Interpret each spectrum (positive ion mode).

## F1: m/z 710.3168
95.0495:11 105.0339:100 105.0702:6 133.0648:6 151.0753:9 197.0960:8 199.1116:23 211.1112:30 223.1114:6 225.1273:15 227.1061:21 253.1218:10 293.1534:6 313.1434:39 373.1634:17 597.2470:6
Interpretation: Fragments with one fitting formula: 105.0702 C8H9+, 95.0495 C6H7O+. CE 27.5.

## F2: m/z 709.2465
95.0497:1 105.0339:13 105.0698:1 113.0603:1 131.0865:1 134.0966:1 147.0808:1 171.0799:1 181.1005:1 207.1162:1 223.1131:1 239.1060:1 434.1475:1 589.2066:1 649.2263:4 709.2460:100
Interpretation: Tentative composition C35H42NaO14+. Estimated probability 0.74. CE 27.5.
Fragment ions: 95.0497 C6H7O+; 105.0339 C7H5O+; 105.0698 C8H9+; 113.0603 C6H9O2+; 131.0865 C10H11+; 147.0808 C10H11O+; 171.0799 C12H11O+; 181.1005 C14H13+; 207.1162 C16H15+; 239.1060 C16H15O2+; 649.2263 C33H38NaO12+ loss of C2H4O2; 709.2460 C35H42NaO14+ (precursor)
Chance of each structure for C35H42O14 [M+Na]+: Taxinine M, C=C1C(O)CC(OC(C)=O)C2(COC(=O)c3ccccc3)C(OC(C)=O)C(OC(C)=O)C3(O)C4(C)OCC3(C)C(CC4=O)C(OC(C)=O)C12 0.15; C=C1C(O)CC(OC(C)=O)C2(COC(=O)c3ccccc3)C(OC(C)=O)C(OC(C)=O)C3(O)C4(C)CC(=O)C(C(OC(C)=O)C12)C3(C)CO4 0.04; not listed 0.81

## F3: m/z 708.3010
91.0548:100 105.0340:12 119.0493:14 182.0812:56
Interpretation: Tentatively CC(=O)OC12COC1CC(O)C1(C)C(=O)C(O)C3=C(C)C(OC(=O)C(O)C(N)c4ccccc4)CC(O)(C(OC(=O)c4ccccc4)C21)C3(C)C or a related isomer (C38H45NO12, [M+H]+). Likely class: Prenol lipids. Estimated probability 0.52. CE 27.5.
Fragment ions: 91.0548 C7H7+; 105.0340 C7H5O+; 119.0493 C8H7O+; 182.0812 C9H12NO3+
Chance of each structure for C38H45NO12 [M+H]+: CC(=O)OC12COC1CC(O)C1(C)C(=O)C(O)C3=C(C)C(OC(=O)C(O)C(N)c4ccccc4)CC(O)(C(OC(=O)c4ccccc4)C21)C3(C)C 0.34; CC(=O)OC1C(=O)C2(C)C(O)CC3OCC3(O)C2C(OC(=O)c2ccccc2)C2(O)CC(OC(=O)C(O)C(N)c3ccccc3)C(C)=C1C2(C)C 0.09; not listed 0.57

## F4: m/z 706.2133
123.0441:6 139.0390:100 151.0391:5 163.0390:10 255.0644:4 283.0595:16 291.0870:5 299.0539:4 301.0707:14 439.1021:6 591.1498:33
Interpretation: Tentative composition C36H36NO14+. Estimated probability 0.51. CE 27.5.
Fragment ions: 123.0441 C7H7O2+; 139.0390 C7H7O3+; 151.0391 C8H7O3+; 163.0390 C9H7O3+; 283.0595 C16H11O5+; 291.0870 C15H15O6+; 301.0707 C16H13O6+; 439.1021 C23H19O9+; 591.1498 C31H27O12+

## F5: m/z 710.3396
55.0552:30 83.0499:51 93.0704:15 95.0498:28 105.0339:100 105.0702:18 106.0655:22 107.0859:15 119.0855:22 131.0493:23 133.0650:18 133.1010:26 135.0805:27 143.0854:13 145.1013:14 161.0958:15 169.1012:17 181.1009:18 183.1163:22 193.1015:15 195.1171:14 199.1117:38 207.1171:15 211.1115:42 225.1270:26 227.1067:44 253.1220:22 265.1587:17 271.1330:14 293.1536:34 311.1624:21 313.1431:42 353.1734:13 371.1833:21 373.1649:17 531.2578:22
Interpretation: Fragments with one fitting formula: 169.1012 C13H13+, 161.0958 C11H13O+, 145.1013 C11H13+, 143.0854 C11H11+, 135.0805 C9H11O+, 133.1010 C10H13+, 119.0855 C9H11+, 107.0859 C8H11+, 106.0655 C7H8N+, 105.0702 C8H9+, 93.0704 C7H9+. CE 27.5.

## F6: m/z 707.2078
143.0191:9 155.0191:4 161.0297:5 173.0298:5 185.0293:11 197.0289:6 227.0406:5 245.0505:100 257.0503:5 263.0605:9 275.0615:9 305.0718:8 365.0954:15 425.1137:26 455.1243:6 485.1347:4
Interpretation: Formula candidates: C35H35N2O14+ (94% of fragment height). CE 27.5.

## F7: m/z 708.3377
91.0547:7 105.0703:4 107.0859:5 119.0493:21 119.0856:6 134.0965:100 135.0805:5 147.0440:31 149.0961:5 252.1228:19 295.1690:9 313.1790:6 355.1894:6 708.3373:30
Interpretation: Ion C39H50NO11+, likely [M+H]+ of C39H49NO11; structure open. Estimated probability 0.89. CE 27.5.
Fragment ions: 91.0547 C7H7+; 105.0703 C8H9+; 107.0859 C8H11+; 119.0493 C8H7O+; 119.0856 C9H11+; 134.0965 C9H12N+; 135.0805 C9H11O+; 147.0440 C9H7O2+; 149.0961 C10H13O+; 252.1228 C13H18NO4+; 295.1690 C20H23O2+; 708.3373 C39H50NO11+ (precursor)
Chance of each structure for C39H49NO11 [M+H]+: C=C1C(OC(=O)C(OC(C)=O)C(c2ccccc2)N(C)C)C=CC2(C)C(OC(C)=O)C(OC(C)=O)C3=C(C)C(=O)CC(C(OC(C)=O)C12)C3(C)C (in silico) 0.10; not listed 0.90

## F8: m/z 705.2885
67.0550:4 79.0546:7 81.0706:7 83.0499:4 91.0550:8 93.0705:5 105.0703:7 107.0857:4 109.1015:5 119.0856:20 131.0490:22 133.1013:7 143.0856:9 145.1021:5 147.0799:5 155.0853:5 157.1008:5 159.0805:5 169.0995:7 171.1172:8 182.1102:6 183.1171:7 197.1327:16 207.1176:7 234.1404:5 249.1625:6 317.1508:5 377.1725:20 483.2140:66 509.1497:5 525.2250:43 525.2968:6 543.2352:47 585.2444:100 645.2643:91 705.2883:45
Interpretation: Ion C37H46NaO12+, likely [M+Na]+ of C37H46O12; structure open. Likely class: Prenol lipids. Estimated probability 0.80. CE 27.5.
Fragment ions: 67.0550 C5H7+; 79.0546 C6H7+; 81.0706 C6H9+; 83.0499 C5H7O+; 91.0550 C7H7+; 93.0705 C7H9+; 105.0703 C8H9+; 107.0857 C8H11+; 109.1015 C8H13+; 119.0856 C9H11+; 131.0490 C9H7O+; 133.1013 C10H13+; 143.0856 C11H11+; 145.1021 C11H13+; 147.0799 C10H11O+; 155.0853 C12H11+; 157.1008 C12H13+; 159.0805 C11H11O+; 171.1172 C13H15+; 183.1171 C14H15+; 197.1327 C15H17+; 207.1176 C16H15+; 317.1508 C20H22NaO2+; 377.1725 C22H26NaO4+; 483.2140 C29H32NaO5+; 525.2250 C31H34NaO6+; 525.2968 C33H42NaO4+; 543.2352 C31H36NaO7+; 705.2883 C37H46NaO12+ (precursor)

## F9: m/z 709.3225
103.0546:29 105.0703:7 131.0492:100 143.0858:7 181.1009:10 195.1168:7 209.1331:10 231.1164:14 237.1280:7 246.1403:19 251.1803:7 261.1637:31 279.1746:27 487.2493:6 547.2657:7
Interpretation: Tentative composition C39H49O12+. Likely class: Prenol lipids. Estimated probability 0.65. CE 27.5.
Fragment ions: 103.0546 C8H7+; 105.0703 C8H9+; 131.0492 C9H7O+; 143.0858 C11H11+; 181.1009 C14H13+; 195.1168 C15H15+; 209.1331 C16H17+; 231.1164 C18H15+; 237.1280 C17H17O+; 246.1403 C19H18+•; 251.1803 C19H23+; 261.1637 C20H21+; 279.1746 C20H23O+; 487.2493 C31H35O5+
Chance of each structure for C39H48O12 [M+H]+: C=C1C(OC(C)=O)CC(OC(C)=O)C2(C)C(OC(C)=O)C(OC(C)=O)C3=C(C)C(OC(=O)C=Cc4ccccc4)CC(C(OC(C)=O)C12)C3(C)C 0.29; Taxinine J, C=C1C(OC(=O)C=Cc2ccccc2)CC(OC(C)=O)C2(C)C(OC(C)=O)C(OC(C)=O)C3=C(C)C(OC(C)=O)CC(C(OC(C)=O)C12)C3(C)C 0.23; not listed 0.48

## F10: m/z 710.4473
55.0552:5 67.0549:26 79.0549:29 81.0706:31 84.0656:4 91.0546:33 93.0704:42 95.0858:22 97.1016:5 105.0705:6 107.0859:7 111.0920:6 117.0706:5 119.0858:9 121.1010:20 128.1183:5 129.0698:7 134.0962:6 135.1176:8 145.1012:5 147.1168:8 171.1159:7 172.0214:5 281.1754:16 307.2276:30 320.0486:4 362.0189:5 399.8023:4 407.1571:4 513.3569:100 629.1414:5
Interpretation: Ion C38H64NO11+, likely [M+NH4]+ of C38H60O11; structure open. Estimated probability 0.73. CE 27.5.
Fragment ions: 55.0552 C4H7+; 67.0549 C5H7+; 79.0549 C6H7+; 81.0706 C6H9+; 91.0546 C7H7+; 93.0704 C7H9+; 95.0858 C7H11+; 97.1016 C7H13+; 105.0705 C8H9+; 107.0859 C8H11+; 117.0706 C9H9+; 119.0858 C9H11+; 121.1010 C9H13+; 129.0698 C10H9+; 135.1176 C10H15+; 145.1012 C11H13+; 147.1168 C11H15+; 281.1754 C16H25O4+; 307.2276 C19H31O3+; 513.3569 C32H49O5+

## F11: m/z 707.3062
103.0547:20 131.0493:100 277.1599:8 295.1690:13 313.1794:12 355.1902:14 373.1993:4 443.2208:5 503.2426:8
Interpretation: Ion C39H47O12+, likely [M+H]+ of C39H46O12; structure open. Likely class: Prenol lipids. Estimated probability 0.82. CE 27.5.
Fragment ions: 103.0547 C8H7+; 131.0493 C9H7O+; 277.1599 C20H21O+; 295.1690 C20H23O2+; 313.1794 C20H25O3+; 355.1902 C22H27O4+; 443.2208 C29H31O4+; 503.2426 C31H35O6+

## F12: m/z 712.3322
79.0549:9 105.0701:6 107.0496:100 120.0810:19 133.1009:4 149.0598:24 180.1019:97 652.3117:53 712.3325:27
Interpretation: Losses from the precursor: C2H4O2 to 652.3117. Fragments with one fitting formula: 120.0810 C8H10N+, 107.0496 C7H7O+, 105.0701 C8H9+. Formula candidates: C38H50NO12+ (88% of fragment height). CE 27.5.

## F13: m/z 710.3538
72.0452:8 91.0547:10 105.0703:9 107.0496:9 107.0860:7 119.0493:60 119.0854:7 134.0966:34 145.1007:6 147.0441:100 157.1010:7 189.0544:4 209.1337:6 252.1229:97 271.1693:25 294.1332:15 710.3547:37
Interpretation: Tentative composition C39H52NO11+. Estimated probability 0.60. CE 27.5.
Fragment ions: 72.0452 C3H6NO+; 91.0547 C7H7+; 105.0703 C8H9+; 107.0496 C7H7O+; 107.0860 C8H11+; 119.0493 C8H7O+; 119.0854 C9H11+; 134.0966 C9H12N+; 145.1007 C11H13+; 147.0441 C9H7O2+; 157.1010 C12H13+; 189.0544 C11H9O3+; 252.1229 C13H18NO4+; 271.1693 C18H23O2+; 294.1332 C15H20NO5+; 710.3547 C39H52NO11+ (precursor)

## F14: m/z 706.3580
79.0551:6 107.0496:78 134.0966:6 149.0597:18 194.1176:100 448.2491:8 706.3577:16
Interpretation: Fragments with one fitting formula: 134.0966 C9H12N+, 107.0496 C7H7O+. Formula candidates: C40H52NO10+ (93% of fragment height). CE 27.5.

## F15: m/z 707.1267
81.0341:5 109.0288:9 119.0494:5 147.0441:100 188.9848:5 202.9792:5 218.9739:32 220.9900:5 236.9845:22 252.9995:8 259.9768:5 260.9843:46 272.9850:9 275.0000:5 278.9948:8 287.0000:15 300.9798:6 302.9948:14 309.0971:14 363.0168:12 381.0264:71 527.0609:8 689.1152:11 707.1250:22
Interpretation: Losses from the precursor: H2O to 689.1152. Fragments with one fitting formula: 109.0288 C6H5O2+. CE 27.5.

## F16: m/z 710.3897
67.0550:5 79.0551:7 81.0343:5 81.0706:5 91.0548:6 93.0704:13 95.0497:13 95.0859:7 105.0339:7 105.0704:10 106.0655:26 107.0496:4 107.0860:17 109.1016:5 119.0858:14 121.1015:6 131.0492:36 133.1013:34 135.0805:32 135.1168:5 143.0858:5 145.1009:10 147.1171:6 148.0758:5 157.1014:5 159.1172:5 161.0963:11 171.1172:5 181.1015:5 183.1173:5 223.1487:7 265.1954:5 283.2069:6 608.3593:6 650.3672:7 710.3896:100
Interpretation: Tentative composition C40H56NO10+. Estimated probability 0.58. CE 27.5.
Fragment ions: 67.0550 C5H7+; 79.0551 C6H7+; 81.0343 C5H5O+; 81.0706 C6H9+; 91.0548 C7H7+; 93.0704 C7H9+; 95.0497 C6H7O+; 95.0859 C7H11+; 105.0339 C7H5O+; 105.0704 C8H9+; 106.0655 C7H8N+; 107.0496 C7H7O+; 107.0860 C8H11+; 109.1016 C8H13+; 119.0858 C9H11+; 121.1015 C9H13+; 131.0492 C9H7O+; 133.1013 C10H13+; 135.0805 C9H11O+; 135.1168 C10H15+; 143.0858 C11H11+; 145.1009 C11H13+; 147.1171 C11H15+; 148.0758 C9H10NO+; 157.1014 C12H13+; 159.1172 C12H15+; 161.0963 C11H13O+; 171.1172 C13H15+; 181.1015 C14H13+; 183.1173 C14H15+; 223.1487 C17H19+; 265.1954 C20H25+; 608.3593 C36H50NO7+; 710.3896 C40H56NO10+ (precursor)

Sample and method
Organism listed for the study: Taxus wallichiana var. chinensis
MS platform: Q Exactive
Title: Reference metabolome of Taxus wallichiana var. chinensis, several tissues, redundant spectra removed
